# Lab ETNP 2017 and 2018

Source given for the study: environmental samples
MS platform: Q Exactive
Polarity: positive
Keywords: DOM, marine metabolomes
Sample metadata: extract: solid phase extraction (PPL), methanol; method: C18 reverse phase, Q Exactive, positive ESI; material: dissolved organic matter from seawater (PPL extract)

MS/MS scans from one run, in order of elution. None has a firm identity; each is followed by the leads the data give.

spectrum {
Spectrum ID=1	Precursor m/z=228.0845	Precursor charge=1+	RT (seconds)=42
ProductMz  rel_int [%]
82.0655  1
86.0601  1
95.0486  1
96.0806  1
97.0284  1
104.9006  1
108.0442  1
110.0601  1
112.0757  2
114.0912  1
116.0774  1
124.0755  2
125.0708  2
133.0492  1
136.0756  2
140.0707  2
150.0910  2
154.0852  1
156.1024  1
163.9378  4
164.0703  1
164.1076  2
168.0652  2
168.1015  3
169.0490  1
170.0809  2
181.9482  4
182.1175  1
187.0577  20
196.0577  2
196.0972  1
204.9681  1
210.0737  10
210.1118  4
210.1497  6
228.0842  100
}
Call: C8H15NNaO5+; most likely C8H15NO5 as [M+Na]+. No structure assigned. A better scan would help confirm this.
Fragment ions: m/z 82.0655 C5H8N+ (C3H7NaO5 lost) | m/z 86.0601 C4H8NO+ (C4H7NaO4 lost) | m/z 95.0486 C6H7O+ (C2H8NNaO4 lost) | m/z 96.0806 C6H10N+ (C2H5NaO5 lost) | m/z 97.0284 C5H5O2+ (C3H10NNaO3 lost) | m/z 108.0442 C6H6NO+ (C2H9NaO4 lost) | m/z 110.0601 C6H8NO+ (C2H7NaO4 lost) | m/z 112.0757 C6H10NO+ (C2H5NaO4 lost) | m/z 114.0912 C6H12NO+ (C2H3NaO4 lost) | m/z 124.0755 C7H10NO+ (CH5NaO4 lost) | m/z 133.0492 C5H9O4+ (C3H6NNaO lost) | m/z 136.0756 C8H10NO+ (H5NaO4 lost) | m/z 140.0707 C7H10NO2+ (CH5NaO3 lost) | m/z 168.0652 C8H10NO3+ (H5NaO2 lost) | m/z 169.0490 C8H9O4+ (H6NNaO lost) | m/z 170.0809 C8H12NO3+ (H3NaO2 lost) | m/z 187.0577 C6H12NaO5+ (C2H3N lost) | m/z 196.0577 C7H11NNaO4+ (CH4O lost) | m/z 210.0737 C8H13NNaO4+ (H2O lost) | m/z 228.0842 C8H15NNaO5+ precursor

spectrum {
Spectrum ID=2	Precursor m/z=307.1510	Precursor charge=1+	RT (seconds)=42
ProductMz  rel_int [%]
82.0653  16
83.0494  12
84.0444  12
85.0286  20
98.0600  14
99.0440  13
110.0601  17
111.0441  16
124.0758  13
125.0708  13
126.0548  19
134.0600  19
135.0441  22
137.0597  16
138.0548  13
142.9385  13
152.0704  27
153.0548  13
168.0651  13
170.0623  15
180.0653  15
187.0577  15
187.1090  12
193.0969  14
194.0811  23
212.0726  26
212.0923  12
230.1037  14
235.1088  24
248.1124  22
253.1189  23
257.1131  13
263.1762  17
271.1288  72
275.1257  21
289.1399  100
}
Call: Losses from the precursor: H2O to 289.1399, CH4O to 275.1257, 3 H2O to 253.1189. Tentative formulas, best first: C12H23N2O7+ 0.64; C13H27N2O2S2+ 0.14. If right, neutral C12H22N2O7, [M+H]+. If C12H23N2O7+: fragment formulas: 289.1399 C12H21N2O6+, 271.1288 C12H19N2O5+, 257.1131 C11H17N2O5+, 253.1189 C12H17N2O4+, 248.1124 C10H18NO6+, 235.1088 C12H15N2O3+, 212.0923 C10H14NO4+, 194.0811 C10H12NO3+, 193.0969 C10H13N2O2+, 180.0653 C9H10NO3+, 168.0651 C8H10NO3+, 153.0548 C8H9O3+, 152.0704 C8H10NO2+, 138.0548 C7H8NO2+, 137.0597 C8H9O2+, 135.0441 C8H7O2+, 134.0600 C8H8NO+, 126.0548 C6H8NO2+, 125.0708 C6H9N2O+, 124.0758 C7H10NO+, 111.0441 C6H7O2+, 110.0601 C6H8NO+, 99.0440 C5H7O2+, 98.0600 C5H8NO+, 85.0286 C4H5O2+, 84.0444 C4H6NO+, 83.0494 C5H7O+, 82.0653 C5H8N+. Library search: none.

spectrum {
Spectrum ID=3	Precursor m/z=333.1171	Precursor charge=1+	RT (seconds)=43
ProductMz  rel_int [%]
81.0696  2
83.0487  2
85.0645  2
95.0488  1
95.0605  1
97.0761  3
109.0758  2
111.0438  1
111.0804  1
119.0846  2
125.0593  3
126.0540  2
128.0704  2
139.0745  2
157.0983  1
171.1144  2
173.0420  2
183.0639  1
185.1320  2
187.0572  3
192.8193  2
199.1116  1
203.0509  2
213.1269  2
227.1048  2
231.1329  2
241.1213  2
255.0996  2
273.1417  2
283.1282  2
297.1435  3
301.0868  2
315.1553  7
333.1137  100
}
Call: Best ion formula, uncertain: C12H22NaO9+. A better scan would help confirm this.

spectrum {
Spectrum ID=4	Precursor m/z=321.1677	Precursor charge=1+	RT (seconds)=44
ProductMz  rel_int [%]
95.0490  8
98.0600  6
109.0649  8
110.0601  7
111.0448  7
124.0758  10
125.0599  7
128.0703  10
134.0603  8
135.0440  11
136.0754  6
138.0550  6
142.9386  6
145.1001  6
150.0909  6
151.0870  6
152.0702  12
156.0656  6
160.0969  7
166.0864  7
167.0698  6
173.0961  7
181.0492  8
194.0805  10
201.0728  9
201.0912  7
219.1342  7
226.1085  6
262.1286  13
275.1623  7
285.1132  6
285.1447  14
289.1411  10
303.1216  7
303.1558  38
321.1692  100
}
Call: Losses from the precursor: CH4O to 289.1411, CH2O2 to 275.1623. Low-mass fragments fit 160.0969 C7H14NO3+, 156.0656 C7H10NO3+, 151.0870 C8H11N2O+, 125.0599 C7H9O2+, 124.0758 C7H10NO+, 111.0448 C6H7O2+, 110.0601 C6H8NO+, 109.0649 C7H9O+, 98.0600 C5H8NO+. Tentative formulas, best first: C14H21N6O3+ 0.46. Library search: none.

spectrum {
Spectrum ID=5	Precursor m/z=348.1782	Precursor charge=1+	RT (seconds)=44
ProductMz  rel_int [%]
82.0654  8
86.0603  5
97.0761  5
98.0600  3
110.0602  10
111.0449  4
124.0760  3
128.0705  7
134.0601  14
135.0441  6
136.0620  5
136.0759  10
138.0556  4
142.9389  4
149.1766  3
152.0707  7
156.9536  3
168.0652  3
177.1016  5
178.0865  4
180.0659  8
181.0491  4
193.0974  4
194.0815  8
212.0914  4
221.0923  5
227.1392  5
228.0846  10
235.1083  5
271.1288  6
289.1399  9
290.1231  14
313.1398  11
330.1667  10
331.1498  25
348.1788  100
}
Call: Losses from the precursor: H2O to 330.1667. Low-mass fragments fit 152.0707 C8H10NO2+, 138.0556 C7H8NO2+, 136.0759 C8H10NO+, 124.0760 C7H10NO+, 111.0449 C6H7O2+, 110.0602 C6H8NO+, 98.0600 C5H8NO+, 97.0761 C5H9N2+, 86.0603 C4H8NO+, 82.0654 C5H8N+. Tentative formulas, best first: C15H30N3O2S2+ 0.11. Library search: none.

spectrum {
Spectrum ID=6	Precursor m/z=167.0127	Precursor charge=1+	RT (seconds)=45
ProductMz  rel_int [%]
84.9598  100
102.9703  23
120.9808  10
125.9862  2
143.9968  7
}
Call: Likely inorganic or metal-containing ion.

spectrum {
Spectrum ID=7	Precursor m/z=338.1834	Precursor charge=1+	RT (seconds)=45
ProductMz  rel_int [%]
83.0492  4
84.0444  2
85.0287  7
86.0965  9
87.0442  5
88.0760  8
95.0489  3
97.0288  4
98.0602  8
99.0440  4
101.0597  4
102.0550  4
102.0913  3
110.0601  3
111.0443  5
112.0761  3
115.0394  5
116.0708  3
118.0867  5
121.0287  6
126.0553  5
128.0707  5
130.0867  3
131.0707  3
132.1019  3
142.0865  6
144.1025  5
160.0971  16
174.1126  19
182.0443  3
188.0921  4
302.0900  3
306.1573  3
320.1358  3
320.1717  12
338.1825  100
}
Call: Losses from the precursor: CH4O to 306.1573. Low-mass fragments fit 174.1126 C8H16NO3+, 160.0971 C7H14NO3+, 144.1025 C7H14NO2+, 142.0865 C7H12NO2+, 132.1019 C6H14NO2+, 131.0707 C6H11O3+, 130.0867 C6H12NO2+, 128.0707 C6H10NO2+, 126.0553 C6H8NO2+, 118.0867 C5H12NO2+, 116.0708 C5H10NO2+, 115.0394 C5H7O3+, 112.0761 C6H10NO+, 111.0443 C6H7O2+, 110.0601 C6H8NO+, 102.0913 C5H12NO+, 102.0550 C4H8NO2+, 101.0597 C5H9O2+, 99.0440 C5H7O2+, 98.0602 C5H8NO+, 97.0288 C5H5O2+, 88.0760 C4H10NO+, 87.0442 C4H7O2+, 86.0965 C5H12N+, 85.0287 C4H5O2+, 84.0444 C4H6NO+, 83.0492 C5H7O+. No formula scored well. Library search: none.

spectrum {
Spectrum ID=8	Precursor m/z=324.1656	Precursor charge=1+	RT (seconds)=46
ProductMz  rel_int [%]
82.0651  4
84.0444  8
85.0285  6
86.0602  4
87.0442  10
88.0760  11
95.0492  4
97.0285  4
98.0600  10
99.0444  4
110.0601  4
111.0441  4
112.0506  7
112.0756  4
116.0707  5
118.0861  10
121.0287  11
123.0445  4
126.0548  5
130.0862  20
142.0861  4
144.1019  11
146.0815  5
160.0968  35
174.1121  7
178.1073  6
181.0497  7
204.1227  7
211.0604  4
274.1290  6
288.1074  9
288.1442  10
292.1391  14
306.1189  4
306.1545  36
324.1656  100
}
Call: C13H26NO8+; most likely C13H25NO8 as [M+H]+. No structure assigned.
Fragment ions: m/z 82.0651 C5H8N+ | m/z 84.0444 C4H6NO+ | m/z 85.0285 C4H5O2+ | m/z 86.0602 C4H8NO+ | m/z 87.0442 C4H7O2+ | m/z 88.0760 C4H10NO+ | m/z 95.0492 C6H7O+ | m/z 97.0285 C5H5O2+ | m/z 98.0600 C5H8NO+ | m/z 99.0444 C5H7O2+ | m/z 110.0601 C6H8NO+ | m/z 111.0441 C6H7O2+ | m/z 112.0756 C6H10NO+ | m/z 116.0707 C5H10NO2+ | m/z 118.0861 C5H12NO2+ | m/z 121.0287 C7H5O2+ | m/z 123.0445 C7H7O2+ | m/z 126.0548 C6H8NO2+ (C7H18O6 lost) | m/z 130.0862 C6H12NO2+ (C7H14O6 lost) | m/z 142.0861 C7H12NO2+ (C6H14O6 lost) | m/z 144.1019 C7H14NO2+ (C6H12O6 lost) | m/z 146.0815 C6H12NO3+ (C7H14O5 lost) | m/z 160.0968 C7H14NO3+ (C6H12O5 lost) | m/z 174.1121 C8H16NO3+ (C5H10O5 lost) | m/z 178.1073 C7H16NO4+ (C6H10O4 lost) | m/z 204.1227 C9H18NO4+ (C4H8O4 lost) | m/z 211.0604 C10H11O5+ (C3H15NO3 lost) | m/z 274.1290 C12H20NO6+ (CH6O2 lost) | m/z 288.1442 C13H22NO6+ (2 H2O lost) | m/z 292.1391 C12H22NO7+ (CH4O lost) | m/z 306.1545 C13H24NO7+ (H2O lost) | m/z 324.1656 C13H26NO8+ precursor

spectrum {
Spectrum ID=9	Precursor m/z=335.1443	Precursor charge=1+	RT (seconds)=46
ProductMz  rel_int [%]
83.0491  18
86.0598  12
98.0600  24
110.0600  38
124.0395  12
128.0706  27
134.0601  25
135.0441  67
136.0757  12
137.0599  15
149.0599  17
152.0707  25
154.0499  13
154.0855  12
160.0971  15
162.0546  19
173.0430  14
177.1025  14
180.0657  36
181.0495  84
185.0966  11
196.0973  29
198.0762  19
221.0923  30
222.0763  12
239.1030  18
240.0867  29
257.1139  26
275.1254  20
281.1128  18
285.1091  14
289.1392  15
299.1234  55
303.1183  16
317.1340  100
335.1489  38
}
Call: [M+H]+ of C13H22N2O8; a weak lead is 5,7-Di-N-acetyl-legionaminic acid, CC(=O)NC(C(C)O)C1OC(O)(C(=O)O)CC(O)C1NC(C)=O or something close to it.
Fragment ions: m/z 83.0491 C5H7O+ | m/z 86.0598 C4H8NO+ | m/z 98.0600 C5H8NO+ | m/z 110.0600 C6H8NO+ | m/z 124.0395 C6H6NO2+ | m/z 128.0706 C6H10NO2+ | m/z 134.0601 C8H8NO+ | m/z 135.0441 C8H7O2+ | m/z 136.0757 C8H10NO+ (C5H13NO7 lost) | m/z 137.0599 C8H9O2+ (C5H14N2O6 lost) | m/z 149.0599 C9H9O2+ (C4H14N2O6 lost) | m/z 152.0707 C8H10NO2+ (C5H13NO6 lost) | m/z 154.0499 C7H8NO3+ (C6H15NO5 lost) | m/z 154.0855 C8H12NO2+ (C5H11NO6 lost) | m/z 160.0971 C7H14NO3+ (C6H9NO5 lost) | m/z 162.0546 C9H8NO2+ (C4H15NO6 lost) | m/z 177.1025 C10H13N2O+ (C3H10O7 lost) | m/z 180.0657 C9H10NO3+ (C4H13NO5 lost) | m/z 181.0495 C9H9O4+ (C4H14N2O4 lost) | m/z 196.0973 C10H14NO3+ (C3H9NO5 lost) | m/z 198.0762 C9H12NO4+ (C4H11NO4 lost) | m/z 221.0923 C11H13N2O3+ (C2H10O5 lost) | m/z 222.0763 C11H12NO4+ (C2H11NO4 lost) | m/z 239.1030 C11H15N2O4+ (C2H8O4 lost) | m/z 240.0867 C11H14NO5+ (C2H9NO3 lost) | m/z 257.1139 C11H17N2O5+ (C2H6O3 lost) | m/z 281.1128 C13H17N2O5+ (3 H2O lost) | m/z 285.1091 C12H17N2O6+ (CH6O2 lost) | m/z 289.1392 C12H21N2O6+ (CH2O2 lost) | m/z 299.1234 C13H19N2O6+ (2 H2O lost) | m/z 303.1183 C12H19N2O7+ (CH4O lost) | m/z 317.1340 C13H21N2O7+ (H2O lost)
Structure candidates for C13H22N2O8 [M+H]+, most likely first: 5,7-Di-N-acetyl-legionaminic acid, CC(=O)NC(C(C)O)C1OC(O)(C(=O)O)CC(O)C1NC(C)=O 14% | 5,7-diacetamido-4,6,8-trihydroxy-2-oxononanoic acid, CC(=O)NC(C(C)O)C(O)C(NC(C)=O)C(O)CC(=O)C(=O)O 8% | something else 78%

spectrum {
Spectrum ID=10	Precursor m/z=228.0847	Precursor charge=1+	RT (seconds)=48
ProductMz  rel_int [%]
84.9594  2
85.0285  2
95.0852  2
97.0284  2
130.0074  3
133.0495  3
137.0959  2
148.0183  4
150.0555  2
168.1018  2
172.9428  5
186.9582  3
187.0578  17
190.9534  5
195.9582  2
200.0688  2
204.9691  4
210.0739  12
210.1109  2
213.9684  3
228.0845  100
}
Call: C8H15NNaO5+; most likely C8H15NO5 as [M+Na]+. No structure assigned.
Fragment ions: m/z 85.0285 C4H5O2+ (C4H10NNaO3 lost) | m/z 95.0852 C7H11+ (CH4NNaO5 lost) | m/z 97.0284 C5H5O2+ (C3H10NNaO3 lost) | m/z 133.0495 C5H9O4+ (C3H6NNaO lost) | m/z 150.0555 C8H8NO2+ (H7NaO3 lost) | m/z 187.0578 C6H12NaO5+ (C2H3N lost) | m/z 210.0739 C8H13NNaO4+ (H2O lost) | m/z 228.0845 C8H15NNaO5+ precursor

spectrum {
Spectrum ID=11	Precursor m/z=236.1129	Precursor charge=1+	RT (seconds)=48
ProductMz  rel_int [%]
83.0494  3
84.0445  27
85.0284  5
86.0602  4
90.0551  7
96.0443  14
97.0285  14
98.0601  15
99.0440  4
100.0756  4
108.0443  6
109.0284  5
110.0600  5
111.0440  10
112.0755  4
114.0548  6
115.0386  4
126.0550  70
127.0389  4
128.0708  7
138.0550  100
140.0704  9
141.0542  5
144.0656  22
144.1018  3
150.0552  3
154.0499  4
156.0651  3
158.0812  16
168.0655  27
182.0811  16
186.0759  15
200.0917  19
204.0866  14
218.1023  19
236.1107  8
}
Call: Likely Methyl 2-acetamido-2-deoxy-glucopyranoside, COC1OC(CO)C(O)C(O)C1NC(C)=O or a close isomer (C9H17NO6, [M+H]+).
Fragment ions: m/z 84.0445 C4H6NO+ (C5H12O5 lost) | m/z 85.0284 C4H5O2+ (C5H13NO4 lost) | m/z 90.0551 C3H8NO2+ (C6H10O4 lost) | m/z 96.0443 C5H6NO+ (C4H12O5 lost) | m/z 97.0285 C5H5O2+ (C4H13NO4 lost) | m/z 98.0601 C5H8NO+ (C4H10O5 lost) | m/z 99.0440 C5H7O2+ (C4H11NO4 lost) | m/z 108.0443 C6H6NO+ (C3H12O5 lost) | m/z 109.0284 C6H5O2+ (C3H13NO4 lost) | m/z 110.0600 C6H8NO+ (C3H10O5 lost) | m/z 111.0440 C6H7O2+ (C3H11NO4 lost) | m/z 114.0548 C5H8NO2+ (C4H10O4 lost) | m/z 126.0550 C6H8NO2+ (C3H10O4 lost) | m/z 127.0389 C6H7O3+ (C3H11NO3 lost) | m/z 128.0708 C6H10NO2+ (C3H8O4 lost) | m/z 138.0550 C7H8NO2+ (C2H10O4 lost) | m/z 140.0704 C7H10NO2+ (C2H8O4 lost) | m/z 141.0542 C7H9O3+ (C2H9NO3 lost) | m/z 144.0656 C6H10NO3+ (C3H8O3 lost) | m/z 158.0812 C7H12NO3+ (C2H6O3 lost) | m/z 168.0655 C8H10NO3+ (CH8O3 lost) | m/z 182.0811 C9H12NO3+ (3 H2O lost) | m/z 186.0759 C8H12NO4+ (CH6O2 lost) | m/z 200.0917 C9H14NO4+ (2 H2O lost) | m/z 204.0866 C8H14NO5+ (CH4O lost) | m/z 218.1023 C9H16NO5+ (H2O lost) | m/z 236.1107 C9H18NO6+ precursor

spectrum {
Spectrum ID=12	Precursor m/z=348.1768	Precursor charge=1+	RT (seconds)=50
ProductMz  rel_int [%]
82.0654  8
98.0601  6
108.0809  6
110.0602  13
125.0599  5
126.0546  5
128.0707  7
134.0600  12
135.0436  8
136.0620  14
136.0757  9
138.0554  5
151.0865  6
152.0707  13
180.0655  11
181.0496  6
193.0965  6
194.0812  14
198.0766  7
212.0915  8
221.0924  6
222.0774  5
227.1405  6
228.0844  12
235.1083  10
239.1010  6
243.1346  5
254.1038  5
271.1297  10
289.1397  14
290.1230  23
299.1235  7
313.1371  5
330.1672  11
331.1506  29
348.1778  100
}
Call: Best ion formula, uncertain: C14H26N3O7+.
Fragment ions: m/z 82.0654 C5H8N+ | m/z 98.0601 C5H8NO+ | m/z 108.0809 C7H10N+ | m/z 110.0602 C6H8NO+ | m/z 125.0599 C7H9O2+ | m/z 126.0546 C6H8NO2+ | m/z 128.0707 C6H10NO2+ | m/z 134.0600 C8H8NO+ | m/z 135.0436 C8H7O2+ | m/z 136.0757 C8H10NO+ | m/z 138.0554 C7H8NO2+ | m/z 151.0865 C8H11N2O+ (C6H15NO6 lost) | m/z 152.0707 C8H10NO2+ (C6H16N2O5 lost) | m/z 180.0655 C9H10NO3+ (C5H16N2O4 lost) | m/z 181.0496 C9H9O4+ (C5H17N3O3 lost) | m/z 198.0766 C9H12NO4+ (C5H14N2O3 lost) | m/z 212.0915 C10H14NO4+ (C4H12N2O3 lost) | m/z 221.0924 C11H13N2O3+ (C3H13NO4 lost) | m/z 235.1083 C12H15N2O3+ (C2H11NO4 lost) | m/z 243.1346 C11H19N2O4+ (C3H7NO3 lost) | m/z 271.1297 C12H19N2O5+ (C2H7NO2 lost) | m/z 289.1397 C12H21N2O6+ (C2H5NO lost) | m/z 290.1230 C12H20NO7+ (C2H6N2 lost) | m/z 299.1235 C13H19N2O6+ (CH7NO lost) | m/z 330.1672 C14H24N3O6+ (H2O lost) | m/z 331.1506 C14H23N2O7+ (NH3 lost) | m/z 348.1778 C14H26N3O7+ precursor

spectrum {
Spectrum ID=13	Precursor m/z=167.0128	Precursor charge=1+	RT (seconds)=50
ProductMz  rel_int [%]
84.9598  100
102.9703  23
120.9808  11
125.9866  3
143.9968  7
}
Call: Likely inorganic or metal-containing ion.

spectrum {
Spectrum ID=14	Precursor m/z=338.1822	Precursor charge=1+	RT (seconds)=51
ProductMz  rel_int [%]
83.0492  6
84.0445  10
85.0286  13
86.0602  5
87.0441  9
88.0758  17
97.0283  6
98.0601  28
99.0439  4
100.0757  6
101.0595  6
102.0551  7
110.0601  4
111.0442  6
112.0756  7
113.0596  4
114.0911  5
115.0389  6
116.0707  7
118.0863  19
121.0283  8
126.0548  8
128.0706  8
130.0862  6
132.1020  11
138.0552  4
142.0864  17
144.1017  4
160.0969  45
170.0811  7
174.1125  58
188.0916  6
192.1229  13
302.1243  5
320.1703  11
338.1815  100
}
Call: C14H28NO8+; most likely C14H27NO8 as [M+H]+. No structure assigned.
Fragment ions: m/z 83.0492 C5H7O+ | m/z 84.0445 C4H6NO+ | m/z 85.0286 C4H5O2+ | m/z 86.0602 C4H8NO+ | m/z 87.0441 C4H7O2+ | m/z 88.0758 C4H10NO+ | m/z 97.0283 C5H5O2+ | m/z 98.0601 C5H8NO+ | m/z 99.0439 C5H7O2+ | m/z 100.0757 C5H10NO+ | m/z 101.0595 C5H9O2+ | m/z 102.0551 C4H8NO2+ | m/z 110.0601 C6H8NO+ | m/z 111.0442 C6H7O2+ | m/z 112.0756 C6H10NO+ | m/z 113.0596 C6H9O2+ | m/z 114.0911 C6H12NO+ | m/z 115.0389 C5H7O3+ | m/z 116.0707 C5H10NO2+ | m/z 118.0863 C5H12NO2+ | m/z 121.0283 C7H5O2+ | m/z 126.0548 C6H8NO2+ | m/z 128.0706 C6H10NO2+ | m/z 130.0862 C6H12NO2+ | m/z 132.1020 C6H14NO2+ | m/z 138.0552 C7H8NO2+ | m/z 142.0864 C7H12NO2+ (C7H16O6 lost) | m/z 144.1017 C7H14NO2+ (C7H14O6 lost) | m/z 160.0969 C7H14NO3+ (C7H14O5 lost) | m/z 170.0811 C8H12NO3+ (C6H16O5 lost) | m/z 174.1125 C8H16NO3+ (C6H12O5 lost) | m/z 188.0916 C8H14NO4+ (C6H14O4 lost) | m/z 192.1229 C8H18NO4+ (C6H10O4 lost) | m/z 320.1703 C14H26NO7+ (H2O lost) | m/z 338.1815 C14H28NO8+ precursor

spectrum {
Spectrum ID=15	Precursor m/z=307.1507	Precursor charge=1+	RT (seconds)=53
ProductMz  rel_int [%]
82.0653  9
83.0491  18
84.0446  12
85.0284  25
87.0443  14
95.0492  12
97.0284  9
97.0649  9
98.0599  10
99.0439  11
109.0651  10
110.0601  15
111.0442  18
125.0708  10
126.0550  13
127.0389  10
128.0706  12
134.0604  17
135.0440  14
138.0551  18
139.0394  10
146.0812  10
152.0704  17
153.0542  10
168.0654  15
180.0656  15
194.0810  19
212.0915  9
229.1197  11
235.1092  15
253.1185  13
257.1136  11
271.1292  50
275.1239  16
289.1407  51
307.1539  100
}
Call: Losses from the precursor: H2O to 289.1407, CH4O to 275.1239, 2 H2O to 271.1292, 3 H2O to 253.1185. Tentative formulas, best first: C12H23N2O7+ 0.74; C13H27N2O2S2+ 0.18. If right, neutral C12H22N2O7, [M+H]+. If C12H23N2O7+: peaks explained: 289.1407 C12H21N2O6+, 275.1239 C11H19N2O6+, 271.1292 C12H19N2O5+, 257.1136 C11H17N2O5+, 253.1185 C12H17N2O4+, 212.0915 C10H14NO4+, 194.0810 C10H12NO3+, 180.0656 C9H10NO3+, 168.0654 C8H10NO3+, 153.0542 C8H9O3+, 152.0704 C8H10NO2+, 146.0812 C6H12NO3+, 139.0394 C7H7O3+, 138.0551 C7H8NO2+, 135.0440 C8H7O2+, 134.0604 C8H8NO+, 128.0706 C6H10NO2+, 127.0389 C6H7O3+, 126.0550 C6H8NO2+, 125.0708 C6H9N2O+, 111.0442 C6H7O2+, 110.0601 C6H8NO+, 109.0651 C7H9O+, 99.0439 C5H7O2+, 98.0599 C5H8NO+, 97.0649 C6H9O+, 97.0284 C5H5O2+, 95.0492 C6H7O+, 87.0443 C4H7O2+, 85.0284 C4H5O2+, 84.0446 C4H6NO+, 83.0491 C5H7O+, 82.0653 C5H8N+. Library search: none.

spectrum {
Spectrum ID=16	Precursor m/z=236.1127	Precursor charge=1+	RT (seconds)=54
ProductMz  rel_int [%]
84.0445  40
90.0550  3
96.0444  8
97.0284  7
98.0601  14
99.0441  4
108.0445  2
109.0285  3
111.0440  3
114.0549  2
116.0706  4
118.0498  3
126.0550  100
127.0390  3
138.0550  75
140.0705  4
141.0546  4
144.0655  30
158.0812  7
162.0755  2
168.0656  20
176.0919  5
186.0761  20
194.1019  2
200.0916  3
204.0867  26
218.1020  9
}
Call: Likely Methyl 2-acetamido-2-deoxy-glucopyranoside, COC1OC(CO)C(O)C(O)C1NC(C)=O or a close isomer (C9H17NO6, [M+H]+).
Fragment ions: m/z 84.0445 C4H6NO+ (C5H12O5 lost) | m/z 96.0444 C5H6NO+ (C4H12O5 lost) | m/z 97.0284 C5H5O2+ (C4H13NO4 lost) | m/z 98.0601 C5H8NO+ (C4H10O5 lost) | m/z 99.0441 C5H7O2+ (C4H11NO4 lost) | m/z 116.0706 C5H10NO2+ (C4H8O4 lost) | m/z 126.0550 C6H8NO2+ (C3H10O4 lost) | m/z 138.0550 C7H8NO2+ (C2H10O4 lost) | m/z 141.0546 C7H9O3+ (C2H9NO3 lost) | m/z 144.0655 C6H10NO3+ (C3H8O3 lost) | m/z 158.0812 C7H12NO3+ (C2H6O3 lost) | m/z 168.0656 C8H10NO3+ (CH8O3 lost) | m/z 176.0919 C7H14NO4+ (C2H4O2 lost) | m/z 186.0761 C8H12NO4+ (CH6O2 lost) | m/z 204.0867 C8H14NO5+ (CH4O lost) | m/z 218.1020 C9H16NO5+ (H2O lost)
